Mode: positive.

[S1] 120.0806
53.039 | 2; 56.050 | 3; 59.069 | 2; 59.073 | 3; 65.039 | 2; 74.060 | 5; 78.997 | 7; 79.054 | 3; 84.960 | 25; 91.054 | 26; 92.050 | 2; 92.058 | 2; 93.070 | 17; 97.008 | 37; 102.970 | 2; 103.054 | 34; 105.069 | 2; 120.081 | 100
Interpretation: Ion formula C8H10N+; adduct and structure open. Estimated probability 1.00. RT 1.6 min.
Annotated peaks: 53.039 = C4H5+ (C4H5N lost); 56.050 = C3H6N+ (C5H4 lost); 65.039 = C5H5+ (C3H5N lost); 79.054 = C6H7+ (C2H3N lost); 91.054 = C7H7+ (CH3N lost); 92.050 = C6H6N+ (C2H4 lost); 93.070 = C7H9+ (HCN lost); 103.054 = C8H7+ (NH3 lost); 120.081 = C8H10N+ precursor

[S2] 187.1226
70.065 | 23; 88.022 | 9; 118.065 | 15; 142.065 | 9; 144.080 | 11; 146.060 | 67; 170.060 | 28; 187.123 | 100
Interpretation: Ion formula C12H15N2+; adduct and structure open. RT 1.5 min.

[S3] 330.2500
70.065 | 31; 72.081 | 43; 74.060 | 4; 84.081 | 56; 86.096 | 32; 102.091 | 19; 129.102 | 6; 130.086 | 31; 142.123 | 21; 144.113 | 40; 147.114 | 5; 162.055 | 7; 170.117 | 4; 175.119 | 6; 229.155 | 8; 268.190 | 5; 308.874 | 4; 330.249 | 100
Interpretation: Ion formula probably C15H32N5O3+. Likely class: Carboxylic acids and derivatives. Estimated probability 0.75. RT 1.4 min.
Annotated peaks: 70.065 = C4H8N+; 72.081 = C4H10N+; 74.060 = C3H8NO+; 84.081 = C5H10N+; 86.096 = C5H12N+; 102.091 = C5H12NO+; 129.102 = C6H13N2O+; 130.086 = C6H12NO2+; 142.123 = C8H16NO+ (C7H16N4O2 lost); 144.113 = C6H14N3O+ (C9H18N2O2 lost); 162.055 = C9H8NO2+ (C6H24N4O lost); 170.117 = C9H16NO2+ (C6H16N4O lost); 175.119 = C6H15N4O2+ (C9H17NO lost); 229.155 = C11H21N2O3+ (C4H11N3 lost); 330.249 = C15H32N5O3+ precursor

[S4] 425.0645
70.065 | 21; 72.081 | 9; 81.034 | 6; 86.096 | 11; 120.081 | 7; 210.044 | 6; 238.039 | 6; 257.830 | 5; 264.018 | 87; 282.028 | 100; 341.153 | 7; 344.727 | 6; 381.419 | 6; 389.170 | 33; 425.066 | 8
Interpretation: Fragments with one fitting formula: 120.081 C8H10N+, 86.096 C5H12N+, 81.034 C5H5O+, 72.081 C4H10N+, 70.065 C4H8N+. Commonly read as 70.065 (proline immonium), though other structures fit. RT 1.4 min.

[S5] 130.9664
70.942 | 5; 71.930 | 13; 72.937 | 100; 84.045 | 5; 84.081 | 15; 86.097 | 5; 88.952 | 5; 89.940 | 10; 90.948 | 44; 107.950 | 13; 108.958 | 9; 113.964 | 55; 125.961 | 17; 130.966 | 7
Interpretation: Reads as inorganic or metal-containing ion. Estimated probability 0.80. RT 1.7 min.

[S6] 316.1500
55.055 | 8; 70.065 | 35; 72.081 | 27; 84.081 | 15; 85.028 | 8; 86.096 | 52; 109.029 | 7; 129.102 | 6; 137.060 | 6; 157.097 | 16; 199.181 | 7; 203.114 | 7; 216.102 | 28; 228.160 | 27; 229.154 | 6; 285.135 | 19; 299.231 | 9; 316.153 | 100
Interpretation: Fragments with one fitting formula: 157.097 C7H13N2O2+, 137.060 C8H9O2+, 129.102 C6H13N2O+, 109.029 C6H5O2+, 86.096 C5H12N+, 85.028 C4H5O2+, 84.081 C5H10N+, 72.081 C4H10N+, 70.065 C4H8N+, 55.055 C4H7+. Commonly read as 86.096 (leucine or isoleucine immonium), 84.081 (lysine or pipecolate immonium), 70.065 (proline immonium), though other structures fit. Ranked ion formulas (unconfirmed): C13H22N3O6+ (score 0.20, explains 75%). RT 1.3 min.

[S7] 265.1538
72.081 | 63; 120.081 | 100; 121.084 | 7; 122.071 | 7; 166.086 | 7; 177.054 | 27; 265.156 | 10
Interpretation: [M+H]+ of C14H20N2O3; probably Phenylalanylvaline, CC(C)C(NC(=O)C(N)Cc1ccccc1)C(=O)O or a near isomer. Likely class: Carboxylic acids and derivatives. Estimated probability 0.78. RT 1.6 min.
Candidates for C14H20N2O3 [M+H]+, with the chance of each: Phenylalanylvaline, CC(C)C(NC(=O)C(N)Cc1ccccc1)C(=O)O, p=0.48; not listed, p=0.52
Annotated peaks: 72.081 = C4H10N+ (C10H11NO3 lost); 120.081 = C8H10N+ (C6H11NO3 lost); 166.086 = C9H12NO2+ (C5H9NO lost); 177.054 = C10H9O3+ (C4H12N2 lost); 265.156 = C14H21N2O3+ precursor

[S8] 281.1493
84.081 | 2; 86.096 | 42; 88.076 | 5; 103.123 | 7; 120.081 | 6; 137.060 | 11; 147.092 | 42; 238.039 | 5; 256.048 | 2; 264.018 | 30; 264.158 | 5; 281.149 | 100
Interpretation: Ion formula probably C14H21N2O4+. A better scan would help confirm this. Estimated probability 0.74. RT 1.3 min.
Annotated peaks: 84.081 = C5H10N+ (C9H11NO4 lost); 86.096 = C5H12N+ (C9H9NO4 lost); 88.076 = C4H10NO+ (C10H11NO3 lost); 103.123 = C5H15N2+ (C9H6O4 lost); 120.081 = C8H10N+ (C6H11NO4 lost); 137.060 = C8H9O2+ (C6H12N2O2 lost); 147.092 = C9H11N2+ (C5H10O4 lost); 281.149 = C14H21N2O4+ precursor

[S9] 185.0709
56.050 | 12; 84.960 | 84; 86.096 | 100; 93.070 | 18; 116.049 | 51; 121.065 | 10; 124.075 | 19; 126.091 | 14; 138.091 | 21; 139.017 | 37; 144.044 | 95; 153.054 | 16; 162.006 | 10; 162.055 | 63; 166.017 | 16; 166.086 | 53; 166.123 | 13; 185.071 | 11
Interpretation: Fragments with one fitting formula: 121.065 C8H9O+, 116.049 C8H6N+, 93.070 C7H9+. RT 1.6 min.

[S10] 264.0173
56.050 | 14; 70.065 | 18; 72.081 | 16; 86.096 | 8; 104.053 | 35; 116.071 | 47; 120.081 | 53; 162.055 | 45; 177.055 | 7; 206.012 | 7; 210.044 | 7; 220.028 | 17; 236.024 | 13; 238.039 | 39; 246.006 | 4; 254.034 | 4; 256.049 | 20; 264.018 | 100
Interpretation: Losses from the precursor: CO to 236.024, CO2 to 220.028. Fragments with one fitting formula: 70.065 C4H8N+, 56.050 C3H6N+. Commonly read as 70.065 (proline immonium), though other structures fit. RT 1.7 min.

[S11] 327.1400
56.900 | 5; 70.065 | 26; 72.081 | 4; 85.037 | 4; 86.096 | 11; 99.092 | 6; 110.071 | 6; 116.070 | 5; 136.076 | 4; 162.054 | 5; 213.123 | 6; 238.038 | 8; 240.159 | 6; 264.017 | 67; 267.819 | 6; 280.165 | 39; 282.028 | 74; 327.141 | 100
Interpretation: Fragments with one fitting formula: 110.071 C5H8N3+, 99.092 C5H11N2+, 86.096 C5H12N+, 72.081 C4H10N+, 70.065 C4H8N+. Commonly read as 70.065 (proline immonium), though other structures fit. RT 1.7 min.

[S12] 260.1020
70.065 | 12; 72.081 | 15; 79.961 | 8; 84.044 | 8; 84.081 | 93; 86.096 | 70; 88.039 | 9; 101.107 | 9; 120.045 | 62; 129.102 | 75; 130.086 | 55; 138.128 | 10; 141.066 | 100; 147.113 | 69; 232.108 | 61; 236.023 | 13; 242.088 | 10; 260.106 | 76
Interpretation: Losses from the precursor: CO to 232.108. Ranked ion formulas (unconfirmed): C13H14N3O3+ (score 0.86, explains 78%). The first would be C13H13N3O3 as [M+H]+. Under C13H14N3O3+: main product ions: 232.108 C12H14N3O2+, 141.066 C6H9N2O2+, 120.045 C7H6NO+, 88.039 C3H6NO2+, 84.081 C5H10N+, 84.044 C4H6NO+, 70.065 C4H8N+. RT 1.6 min.

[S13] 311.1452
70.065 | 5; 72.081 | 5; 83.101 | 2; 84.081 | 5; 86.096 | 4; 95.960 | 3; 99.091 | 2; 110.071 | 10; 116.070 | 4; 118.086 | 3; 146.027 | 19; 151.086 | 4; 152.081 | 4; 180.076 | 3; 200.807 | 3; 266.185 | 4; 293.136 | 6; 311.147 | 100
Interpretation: Losses from the precursor: H2O to 293.136. Fragments with one fitting formula: 152.081 C7H10N3O+, 118.086 C5H12NO2+, 116.070 C5H10NO2+, 110.071 C5H8N3+, 99.091 C5H11N2+, 86.096 C5H12N+, 84.081 C5H10N+, 72.081 C4H10N+, 70.065 C4H8N+. Commonly read as 110.071 (histidine immonium), 86.096 (leucine or isoleucine immonium), 84.081 (lysine or pipecolate immonium), though other structures fit. RT 1.6 min.

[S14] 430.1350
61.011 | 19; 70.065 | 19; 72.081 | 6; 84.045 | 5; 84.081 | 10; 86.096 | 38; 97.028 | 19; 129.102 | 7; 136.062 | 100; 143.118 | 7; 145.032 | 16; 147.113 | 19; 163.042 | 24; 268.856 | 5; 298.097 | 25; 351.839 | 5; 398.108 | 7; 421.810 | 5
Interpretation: Fragments with one fitting formula: 147.113 C6H15N2O2+, 143.118 C7H15N2O+, 136.062 C5H6N5+, 129.102 C6H13N2O+, 97.028 C5H5O2+, 86.096 C5H12N+, 84.081 C5H10N+, 72.081 C4H10N+, 70.065 C4H8N+. Commonly read as 136.062 (protonated adenine), 86.096 (leucine or isoleucine immonium), 70.065 (proline immonium), though other structures fit. RT 1.3 min.

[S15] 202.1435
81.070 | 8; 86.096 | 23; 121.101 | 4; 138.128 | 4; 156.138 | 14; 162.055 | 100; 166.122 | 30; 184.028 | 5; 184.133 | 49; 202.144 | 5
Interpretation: C10H20NO3+; most likely C10H19NO3 as [M+H]+. No structure assigned. Estimated probability 0.80. RT 1.8 min.
Annotated peaks: 81.070 = C6H9+ (C4H11NO3 lost); 86.096 = C5H12N+ (C5H8O3 lost); 121.101 = C9H13+ (CH7NO3 lost); 138.128 = C9H16N+ (CH2O2 + H2O lost); 156.138 = C9H18NO+ (CH2O2 lost); 166.122 = C10H16NO+ (2 H2O lost); 184.133 = C10H18NO2+ (H2O lost); 202.144 = C10H20NO3+ precursor

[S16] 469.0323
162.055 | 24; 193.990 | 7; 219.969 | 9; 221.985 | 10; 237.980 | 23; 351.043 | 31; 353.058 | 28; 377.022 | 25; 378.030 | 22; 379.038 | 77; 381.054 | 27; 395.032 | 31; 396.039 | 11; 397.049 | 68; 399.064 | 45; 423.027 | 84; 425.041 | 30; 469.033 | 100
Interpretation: Losses from the precursor: CH2O2 to 423.027, C2H2O3 to 395.032. RT 1.7 min.

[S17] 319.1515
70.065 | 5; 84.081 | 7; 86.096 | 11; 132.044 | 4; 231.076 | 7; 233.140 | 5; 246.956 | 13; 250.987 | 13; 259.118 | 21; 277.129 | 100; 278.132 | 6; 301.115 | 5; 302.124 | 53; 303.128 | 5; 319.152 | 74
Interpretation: Ion formula probably C14H19N6O3+. A better scan would help confirm this. Estimated probability 0.67. RT 1.5 min.
Annotated peaks: 70.065 = C4H8N+; 84.081 = C5H10N+; 86.096 = C5H12N+; 132.044 = C8H6NO+ (C6H13N5O2 lost); 231.076 = C12H11N2O3+ (C2H8N4 lost); 233.140 = C12H17N4O+ (C2H2N2O2 lost); 259.118 = C13H15N4O2+ (CH4N2O lost); 277.129 = C13H17N4O3+ (CH2N2 lost); 302.124 = C14H16N5O3+ (NH3 lost); 319.152 = C14H19N6O3+ precursor

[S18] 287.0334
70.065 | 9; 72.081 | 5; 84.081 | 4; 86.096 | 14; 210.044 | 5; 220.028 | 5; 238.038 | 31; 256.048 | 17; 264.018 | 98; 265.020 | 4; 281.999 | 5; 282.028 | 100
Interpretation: Fragments with one fitting formula: 86.096 C5H12N+, 70.065 C4H8N+. RT 1.7 min.

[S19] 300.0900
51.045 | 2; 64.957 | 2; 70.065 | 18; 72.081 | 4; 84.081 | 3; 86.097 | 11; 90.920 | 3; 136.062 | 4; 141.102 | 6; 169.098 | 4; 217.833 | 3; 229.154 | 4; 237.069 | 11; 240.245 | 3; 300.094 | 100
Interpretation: Fragments with one fitting formula: 136.062 C5H6N5+, 86.097 C5H12N+, 84.081 C5H10N+, 72.081 C4H10N+, 70.065 C4H8N+. Commonly read as 136.062 (protonated adenine), 86.097 (leucine or isoleucine immonium), 84.081 (lysine or pipecolate immonium), though other structures fit. RT 1.4 min.

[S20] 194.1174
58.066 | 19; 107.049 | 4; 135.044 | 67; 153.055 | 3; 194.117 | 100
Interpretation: Tentatively (4-carboxyphenyl)methyl-trimethylazanium, C[N+](C)(C)Cc1ccc(C(=O)O)cc1 or a related isomer (C11H16NO2, [M]+). Estimated probability 0.52. RT 1.6 min.
Candidates for C11H16NO2 [M]+, with the chance of each: (4-carboxyphenyl)methyl-trimethylazanium, C[N+](C)(C)Cc1ccc(C(=O)O)cc1, p=0.35; (3-carboxyphenyl)methyl-trimethylazanium, C[N+](C)(C)Cc1cccc(C(=O)O)c1, p=0.06; not listed, p=0.59
Annotated peaks: 58.066 = C3H8N+ (C8H8O2 lost); 107.049 = C7H7O+ (C4H9NO lost); 135.044 = C8H7O2+ (C3H9N lost); 194.117 = C11H16NO2+ precursor

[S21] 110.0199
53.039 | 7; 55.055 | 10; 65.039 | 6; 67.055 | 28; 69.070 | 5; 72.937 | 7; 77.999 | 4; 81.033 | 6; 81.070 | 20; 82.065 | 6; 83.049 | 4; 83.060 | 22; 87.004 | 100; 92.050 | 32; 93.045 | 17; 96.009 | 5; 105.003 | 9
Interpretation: Reads as magnesium adduct ion (MgC2H4N3O+). A better scan would help confirm this. Estimated probability 0.90. RT 1.7 min.

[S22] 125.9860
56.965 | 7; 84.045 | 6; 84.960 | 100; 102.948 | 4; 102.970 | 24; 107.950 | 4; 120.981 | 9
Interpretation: Reads as calcium adduct ion (CaC3H4NO2+). Estimated probability 0.65. RT 1.6 min.

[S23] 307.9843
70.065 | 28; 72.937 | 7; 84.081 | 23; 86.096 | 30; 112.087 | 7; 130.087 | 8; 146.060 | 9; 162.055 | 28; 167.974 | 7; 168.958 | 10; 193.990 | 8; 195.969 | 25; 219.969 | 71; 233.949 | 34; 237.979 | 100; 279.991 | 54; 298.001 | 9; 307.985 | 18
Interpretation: Reads as inorganic or metal-containing ion. Estimated probability 0.80. RT 1.7 min.

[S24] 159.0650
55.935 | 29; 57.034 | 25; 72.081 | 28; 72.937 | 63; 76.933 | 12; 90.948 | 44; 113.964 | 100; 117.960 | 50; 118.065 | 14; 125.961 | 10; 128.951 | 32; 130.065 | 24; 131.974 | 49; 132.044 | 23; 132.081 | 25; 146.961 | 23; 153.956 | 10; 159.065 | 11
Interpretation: Ion formula probably C7H11O4+. The call may need more than this one scan. Some main peaks are unassigned, so the spectrum may be mixed. RT 1.7 min.

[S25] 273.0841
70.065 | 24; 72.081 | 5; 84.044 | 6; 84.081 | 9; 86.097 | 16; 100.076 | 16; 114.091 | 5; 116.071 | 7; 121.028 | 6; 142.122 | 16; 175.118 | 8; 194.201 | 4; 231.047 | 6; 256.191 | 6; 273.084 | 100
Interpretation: Ion formula probably C12H14N2NaO4+. Another ion of the same compound would help confirm this. Estimated probability 0.60. RT 1.3 min.
Annotated peaks: 70.065 = C4H8N+; 72.081 = C4H10N+; 84.044 = C4H6NO+ (C8H8NNaO3 lost); 84.081 = C5H10N+ (C7H4NNaO4 lost); 100.076 = C5H10NO+ (C7H4NNaO3 lost); 114.091 = C6H12NO+ (C6H2NNaO3 lost); 116.071 = C5H10NO2+ (C7H4NNaO2 lost); 121.028 = C7H5O2+ (C5H9N2NaO2 lost); 273.084 = C12H14N2NaO4+ precursor

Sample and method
Sample origin: Homo sapiens
MS platform: Q Exactive
Preparation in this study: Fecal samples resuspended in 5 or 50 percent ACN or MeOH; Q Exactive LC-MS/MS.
This injection: material: feces; extract: 50% acetonitrile
Project: Fecal characterization test dataset
MassIVE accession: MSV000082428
